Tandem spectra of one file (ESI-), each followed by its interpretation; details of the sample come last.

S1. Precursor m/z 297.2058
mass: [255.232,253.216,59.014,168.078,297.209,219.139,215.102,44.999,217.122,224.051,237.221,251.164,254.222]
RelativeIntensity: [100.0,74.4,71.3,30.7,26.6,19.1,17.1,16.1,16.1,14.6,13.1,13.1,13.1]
ion: [null,"C16H29O2-","C2H3O2-","C9H12O3-•","precursor","C14H19O2-",null,"CHO2-",null,null,null,"C15H23O3-",null]
Annotation: Ion formula probably C17H29O4-. Estimated probability 0.69.

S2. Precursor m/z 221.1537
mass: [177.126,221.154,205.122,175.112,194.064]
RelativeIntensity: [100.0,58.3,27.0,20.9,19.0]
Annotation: Ion formula probably C14H21O2-.

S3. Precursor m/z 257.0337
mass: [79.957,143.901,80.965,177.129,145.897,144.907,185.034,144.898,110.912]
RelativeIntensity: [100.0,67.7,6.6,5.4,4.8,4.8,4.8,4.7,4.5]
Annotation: Reads as inorganic or metal-containing ion. Estimated probability 0.65.

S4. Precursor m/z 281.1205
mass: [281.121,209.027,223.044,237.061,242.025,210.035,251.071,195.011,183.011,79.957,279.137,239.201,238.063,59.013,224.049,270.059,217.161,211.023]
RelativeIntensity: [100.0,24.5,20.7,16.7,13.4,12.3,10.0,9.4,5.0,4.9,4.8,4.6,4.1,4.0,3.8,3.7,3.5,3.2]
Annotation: Ion formula probably C15H21O3S-.

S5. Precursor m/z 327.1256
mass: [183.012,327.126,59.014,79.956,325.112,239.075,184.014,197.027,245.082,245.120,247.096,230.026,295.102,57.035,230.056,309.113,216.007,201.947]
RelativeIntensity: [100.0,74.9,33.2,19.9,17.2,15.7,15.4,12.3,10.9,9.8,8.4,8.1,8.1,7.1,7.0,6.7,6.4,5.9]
ion: ["C8H7O3S-","precursor","C2H3O2-",null,null,null,null,"C9H9O3S-","C14H13O4-",null,null,null,null,"C3H5O-",null,null,null,null]
Annotation: Ion C16H23O5S-, likely [M-H]- of C16H24O5S; structure open. Estimated probability 0.83.
Candidates for C16H24O5S [M-H]-, with the chance of each: CCCC(CCCCCC(=O)O)c1ccc(S(=O)(=O)O)cc1 (in silico), p=0.11; 5-(4-sulfophenyl)decanoic acid, CCCCCC(CCCC(=O)O)c1ccc(S(=O)(=O)O)cc1, p=0.07; CCCCCCC(CCC(=O)O)c1ccc(S(=O)(=O)O)cc1 (in silico), p=0.05; 9-(4-sulfophenyl)decanoic acid, CC(CCCCCCCC(=O)O)c1ccc(S(=O)(=O)O)cc1, p=0.03; none of these, p=0.74

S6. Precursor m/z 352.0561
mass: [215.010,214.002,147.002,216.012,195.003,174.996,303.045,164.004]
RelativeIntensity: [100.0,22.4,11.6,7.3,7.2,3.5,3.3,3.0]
ion: ["C8H5F2N2OS-","C8H4F2N2OS-•",null,null,null,null,null,null]
Annotation: Tentatively 4'-O-Demethyl pantoprazole sulfide, COc1c(CSc2nc3ccc(OC(F)F)cc3[nH]2)[nH]ccc1=O (C15H13F2N3O3S, [M-H]-). Class: Benzimidazoles. Estimated probability 0.56.
Candidates for C15H13F2N3O3S [M-H]-, with the chance of each: 4'-O-Demethyl pantoprazole sulfide, COc1c(CSc2nc3ccc(OC(F)F)cc3[nH]2)[nH]ccc1=O, p=0.56; COc1c[nH]c(CSc2nc3ccc(OC(F)F)cc3[nH]2)cc1=O (in silico), p=0.06; COc1ccnc(CSc2nc3ccc(OC(F)F)cc3[nH]2)c1O (in silico), p=0.03; none of these, p=0.35

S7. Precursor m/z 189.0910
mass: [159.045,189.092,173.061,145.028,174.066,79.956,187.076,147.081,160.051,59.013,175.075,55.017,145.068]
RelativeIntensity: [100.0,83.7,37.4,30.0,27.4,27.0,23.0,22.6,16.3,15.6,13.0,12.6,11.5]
ion: ["C10H7O2-","precursor","C11H9O2-","C9H5O2-",null,null,null,"C10H11O-",null,"C2H3O2-",null,null,null]
Annotation: Ion C12H13O2-, likely [M-H]- of C12H14O2; structure open. Estimated probability 0.79.

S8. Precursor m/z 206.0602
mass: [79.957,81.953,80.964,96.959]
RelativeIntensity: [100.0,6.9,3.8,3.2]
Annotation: Ion formula probably C6H12N3O3S-. Estimated probability 0.62.

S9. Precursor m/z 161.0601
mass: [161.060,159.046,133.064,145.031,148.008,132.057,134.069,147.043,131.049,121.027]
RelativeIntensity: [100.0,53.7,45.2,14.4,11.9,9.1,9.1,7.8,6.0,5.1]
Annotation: Ion C10H9O2-, likely [M-H]- of C10H10O2; structure open.

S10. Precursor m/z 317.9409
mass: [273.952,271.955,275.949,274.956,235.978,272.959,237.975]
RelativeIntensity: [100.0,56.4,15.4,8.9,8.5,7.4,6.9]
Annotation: Reads as inorganic or metal-containing ion. Estimated probability 0.65.

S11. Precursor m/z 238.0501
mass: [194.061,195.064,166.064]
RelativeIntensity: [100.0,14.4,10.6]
ion: ["C13H8NO-",null,null]
Annotation: Ion C14H8NO3-, likely [M-H]- of C14H9NO3; structure open. Estimated probability 0.72.
Candidates for C14H9NO3 [M-H]-, with the chance of each: 4-Carboxy-9-acridanone, O=C(O)c1cccc2c(=O)c3ccccc3[nH]c12, p=0.49; none of these, p=0.51

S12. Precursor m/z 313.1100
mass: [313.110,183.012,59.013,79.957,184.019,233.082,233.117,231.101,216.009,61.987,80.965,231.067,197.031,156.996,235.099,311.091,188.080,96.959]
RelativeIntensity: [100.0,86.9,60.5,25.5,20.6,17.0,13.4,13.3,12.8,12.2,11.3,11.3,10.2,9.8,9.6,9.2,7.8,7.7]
ion: ["precursor","C8H7O3S-","C2H3O2-",null,null,null,"C14H17O3-","C14H15O3-","C8H8O5S-•",null,"HO3S-",null,null,"C6H5O3S-",null,null,null,"HO4S-"]
Annotation: Ion formula probably C15H21O5S-. Estimated probability 0.58.

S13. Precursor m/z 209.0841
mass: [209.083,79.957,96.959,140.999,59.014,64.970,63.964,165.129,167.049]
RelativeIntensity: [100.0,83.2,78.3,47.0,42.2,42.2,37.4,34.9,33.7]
ion: ["precursor",null,"HO4S-",null,"C2H3O2-","HO2S-",null,null,null]
Annotation: Ion formula probably C8H17O4S-. Class: Organic sulfuric acids and derivatives. Estimated probability 0.66.
Candidates for C8H18O4S [M-H]-, with the chance of each: 2-Ethylhexyl sulfate, CCCCC(CC)COS(=O)(=O)O, p=0.35; none of these, p=0.65

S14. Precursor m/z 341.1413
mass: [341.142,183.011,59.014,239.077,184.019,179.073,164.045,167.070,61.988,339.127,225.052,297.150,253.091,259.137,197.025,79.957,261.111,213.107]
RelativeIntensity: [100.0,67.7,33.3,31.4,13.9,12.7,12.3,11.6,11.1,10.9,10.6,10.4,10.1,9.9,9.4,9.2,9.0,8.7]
ion: ["precursor","C8H7O3S-","C2H3O2-",null,"C8H8O3S-•","C7H15O3S-",null,null,null,null,null,null,null,"C13H23O3S-",null,null,null,null]
Annotation: Ion formula probably C17H25O5S-. Estimated probability 0.69.

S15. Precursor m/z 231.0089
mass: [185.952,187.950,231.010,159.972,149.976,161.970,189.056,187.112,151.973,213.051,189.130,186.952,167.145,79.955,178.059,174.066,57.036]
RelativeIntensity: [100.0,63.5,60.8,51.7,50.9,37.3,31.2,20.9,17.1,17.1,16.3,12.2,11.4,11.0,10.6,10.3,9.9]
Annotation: Tentatively Diuron, CN(C)C(=O)Nc1ccc(Cl)c(Cl)c1 (C9H10Cl2N2O, [M-H]-).

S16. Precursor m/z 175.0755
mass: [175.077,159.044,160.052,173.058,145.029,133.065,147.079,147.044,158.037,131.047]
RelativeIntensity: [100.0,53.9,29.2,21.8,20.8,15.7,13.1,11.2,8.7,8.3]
ion: ["precursor","C10H7O2-","C10H8O2-•",null,"C9H5O2-","C9H9O-",null,"C9H7O2-",null,null]
Annotation: Ion formula probably C11H11O2-. Estimated probability 0.51.
Candidates for C11H12O2 [M-H]-, with the chance of each: 5-hydroxy-7-methyl-3,4-dihydro-2H-naphthalen-1-one, Cc1cc(O)c2c(c1)C(=O)CCC2, p=0.16; 6-hydroxy-3-methyl-3,4-dihydro-2H-naphthalen-1-one, CC1CC(=O)c2ccc(O)cc2C1, p=0.03; none of these, p=0.81

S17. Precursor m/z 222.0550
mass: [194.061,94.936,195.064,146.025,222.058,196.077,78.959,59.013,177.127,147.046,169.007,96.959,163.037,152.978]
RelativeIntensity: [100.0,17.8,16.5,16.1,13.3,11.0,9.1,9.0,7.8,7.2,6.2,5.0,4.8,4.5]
ion: ["C13H8NO-",null,null,null,null,null,null,null,null,null,null,null,null,null]
Annotation: Ion formula probably C14H8NO2-. Estimated probability 0.76.

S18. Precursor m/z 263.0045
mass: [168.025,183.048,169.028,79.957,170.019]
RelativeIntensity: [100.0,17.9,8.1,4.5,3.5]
ion: ["C8H8O2S-•","C9H11O2S-",null,null,null]
Annotation: Ion C9H11O5S2-, likely [M-H]- of C9H12O5S2; structure open. Estimated probability 0.87.
Candidates for C9H12O5S2 [M-H]-, with the chance of each: Cc1cc(OS(=O)(=O)O)cc(C)c1S(C)=O (in silico), p=0.10; none of these, p=0.90

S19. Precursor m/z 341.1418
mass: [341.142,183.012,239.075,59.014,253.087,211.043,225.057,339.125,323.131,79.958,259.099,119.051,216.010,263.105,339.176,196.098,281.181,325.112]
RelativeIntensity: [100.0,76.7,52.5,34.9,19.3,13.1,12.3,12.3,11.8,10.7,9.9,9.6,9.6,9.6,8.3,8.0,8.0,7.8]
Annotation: Ion formula probably C17H25O5S-.

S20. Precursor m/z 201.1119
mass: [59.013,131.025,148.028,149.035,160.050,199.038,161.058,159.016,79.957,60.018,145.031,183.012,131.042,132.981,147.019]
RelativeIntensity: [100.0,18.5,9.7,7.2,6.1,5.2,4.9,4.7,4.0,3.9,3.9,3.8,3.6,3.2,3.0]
ion: ["C2H3O2-",null,null,null,null,null,null,null,null,null,null,null,null,null,null]
Annotation: Ion formula probably C10H17O4-. Estimated probability 0.61.

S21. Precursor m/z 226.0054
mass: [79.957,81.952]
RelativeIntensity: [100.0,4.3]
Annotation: Reads as inorganic or metal-containing ion. Estimated probability 0.65.

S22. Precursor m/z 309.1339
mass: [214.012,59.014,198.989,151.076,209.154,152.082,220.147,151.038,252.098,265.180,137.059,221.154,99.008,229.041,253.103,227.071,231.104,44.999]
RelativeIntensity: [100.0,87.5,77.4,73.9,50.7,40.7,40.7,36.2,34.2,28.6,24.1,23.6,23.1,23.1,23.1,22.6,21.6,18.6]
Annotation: Ion formula probably C16H21O6-. Much of the strong signal is not assigned to this ion.

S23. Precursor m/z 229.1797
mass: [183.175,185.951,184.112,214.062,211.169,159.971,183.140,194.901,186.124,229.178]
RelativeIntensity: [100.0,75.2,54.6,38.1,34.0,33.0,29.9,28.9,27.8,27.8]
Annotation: Ion formula probably C13H25O3-. Much of the strong signal is not assigned to this ion.

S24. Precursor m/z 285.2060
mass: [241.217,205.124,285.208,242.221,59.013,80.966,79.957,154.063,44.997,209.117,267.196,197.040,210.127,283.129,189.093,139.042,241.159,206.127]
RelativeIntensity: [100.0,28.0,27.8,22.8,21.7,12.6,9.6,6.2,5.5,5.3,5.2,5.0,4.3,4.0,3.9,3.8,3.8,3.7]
ion: ["C15H29O2-",null,"precursor",null,"C2H3O2-",null,null,null,"CHO2-",null,"C16H27O3-",null,null,null,null,null,null,null]
Annotation: Ion formula probably C16H29O4-. Estimated probability 0.80.

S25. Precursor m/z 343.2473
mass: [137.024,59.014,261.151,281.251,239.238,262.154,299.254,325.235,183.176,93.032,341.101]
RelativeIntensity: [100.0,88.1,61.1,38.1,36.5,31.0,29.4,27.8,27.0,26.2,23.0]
ion: ["C7H5O3-","C2H3O2-",null,null,"C16H31O-",null,null,null,"C12H23O-",null,null]
Annotation: Ion formula probably C19H35O5-. Estimated probability 0.51.
